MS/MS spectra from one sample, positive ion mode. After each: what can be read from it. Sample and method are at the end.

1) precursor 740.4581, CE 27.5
strong (>30%): 67.0551 [C5H7+] 79.0550 [C6H7+] 81.0706 [C6H9+] 93.0705 [C7H9+] 95.0861 [C7H11+] 135.1170 [C10H15+] 163.1119 [C11H15O+] 227.1280 [C12H19O4+] 283.1541 [C15H23O5+] 335.2581 [C21H35O3+] 543.3684 [C33H51O6+ loss of C6H15NO6]
medium (5-30%): 55.0552 [C4H7+] 57.0344 [C3H5O+] 69.0707 [C5H9+] 83.0862 [C6H11+] 91.0548 [C7H7+] 105.0703 [C8H9+] 107.0860 [C8H11+] 109.1016 [C8H13+] 117.0703 [C9H9+] 119.0859 [C9H11+] 121.1015 [C9H13+] 145.1013 [C11H13+] 181.1225 [C11H17O2+] 261.2214 [C18H29O+]
weak (<5%): 95.0497 [C6H7O+] 107.0496 [C7H7O+] 121.0653 131.0859 133.1014 [C10H13+]
Interpretation: Tentative composition C39H66NO12+. Estimated probability 0.64.

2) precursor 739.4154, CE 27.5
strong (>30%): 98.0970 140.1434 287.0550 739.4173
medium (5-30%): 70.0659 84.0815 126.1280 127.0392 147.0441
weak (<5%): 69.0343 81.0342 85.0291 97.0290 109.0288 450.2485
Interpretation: By mass alone: 140.1434 C9H18N+, 127.0392 C6H7O3+, 126.1280 C8H16N+, 98.0970 C6H12N+, 84.0815 C5H10N+. Commonly read as 84.0815 (lysine or pipecolate immonium), though other structures fit.

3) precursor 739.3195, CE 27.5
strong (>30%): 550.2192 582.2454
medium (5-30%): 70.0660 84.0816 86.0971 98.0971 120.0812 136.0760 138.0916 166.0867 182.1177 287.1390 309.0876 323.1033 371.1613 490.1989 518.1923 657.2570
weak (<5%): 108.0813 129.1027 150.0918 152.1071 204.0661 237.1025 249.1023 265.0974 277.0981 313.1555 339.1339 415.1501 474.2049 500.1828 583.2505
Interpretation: By mass alone: 138.0916 C8H12NO+, 136.0760 C8H10NO+, 120.0812 C8H10N+, 98.0971 C6H12N+, 86.0971 C5H12N+, 84.0816 C5H10N+.

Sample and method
Species named by the depositors: Sedum alfredii
Instrument: Q Exactive
Dataset: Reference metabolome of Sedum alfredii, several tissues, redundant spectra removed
